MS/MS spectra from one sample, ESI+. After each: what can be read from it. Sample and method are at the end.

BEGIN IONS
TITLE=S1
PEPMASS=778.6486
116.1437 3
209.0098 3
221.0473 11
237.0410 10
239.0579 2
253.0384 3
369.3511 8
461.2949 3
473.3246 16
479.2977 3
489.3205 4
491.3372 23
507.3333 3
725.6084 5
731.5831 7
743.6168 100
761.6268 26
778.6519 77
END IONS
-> Neutral losses: NH3 to 761.6268, H2O + NH3 to 743.6168. RT = 730 s

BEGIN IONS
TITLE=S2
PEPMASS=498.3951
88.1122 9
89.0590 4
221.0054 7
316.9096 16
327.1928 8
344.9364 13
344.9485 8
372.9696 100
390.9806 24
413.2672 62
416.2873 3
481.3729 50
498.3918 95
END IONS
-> Neutral losses: NH3 to 481.3729. Low-mass fragments fit 88.1122 C5H14N+. RT = 876 s

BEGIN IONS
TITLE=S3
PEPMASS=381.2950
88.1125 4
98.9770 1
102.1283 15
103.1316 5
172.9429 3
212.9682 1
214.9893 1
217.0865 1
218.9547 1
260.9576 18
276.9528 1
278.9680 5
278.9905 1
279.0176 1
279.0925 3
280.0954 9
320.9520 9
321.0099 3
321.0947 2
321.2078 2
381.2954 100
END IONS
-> Low-mass fragments fit 102.1283 C6H16N+, 88.1125 C5H14N+. RT = 894 s

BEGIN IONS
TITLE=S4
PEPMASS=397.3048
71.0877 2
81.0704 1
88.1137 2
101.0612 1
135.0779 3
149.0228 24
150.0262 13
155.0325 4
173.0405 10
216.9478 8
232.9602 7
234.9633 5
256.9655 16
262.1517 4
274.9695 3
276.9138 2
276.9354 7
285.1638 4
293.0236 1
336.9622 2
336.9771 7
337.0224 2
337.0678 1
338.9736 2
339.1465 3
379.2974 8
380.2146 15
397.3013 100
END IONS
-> Neutral losses: H2O to 379.2974. Low-mass fragments fit 81.0704 C6H9+. RT = 900 s

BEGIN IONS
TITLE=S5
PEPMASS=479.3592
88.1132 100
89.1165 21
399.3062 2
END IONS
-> Low-mass fragments fit 88.1132 C5H14N+. Formula candidates: C31H47N2O2+ (score 0.12, explains 59%). RT = 910 s

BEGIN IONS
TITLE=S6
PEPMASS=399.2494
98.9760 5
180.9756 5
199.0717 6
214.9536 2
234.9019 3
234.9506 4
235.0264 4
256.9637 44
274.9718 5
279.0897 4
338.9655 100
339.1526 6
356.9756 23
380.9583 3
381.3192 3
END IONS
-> Ion formula probably C18H40O7P+. Much of the strong signal is not assigned to this ion. RT = 1044 s

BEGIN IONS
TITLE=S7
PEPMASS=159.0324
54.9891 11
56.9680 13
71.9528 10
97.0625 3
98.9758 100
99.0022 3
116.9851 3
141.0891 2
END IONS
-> Likely inorganic or metal-containing ion. (p = 0.80). RT = 1094 s

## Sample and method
Organism: Homo sapiens
Study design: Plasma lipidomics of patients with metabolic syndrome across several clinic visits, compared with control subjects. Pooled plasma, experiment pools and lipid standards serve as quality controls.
Sample: clinical group: control; material: plasma
Dataset: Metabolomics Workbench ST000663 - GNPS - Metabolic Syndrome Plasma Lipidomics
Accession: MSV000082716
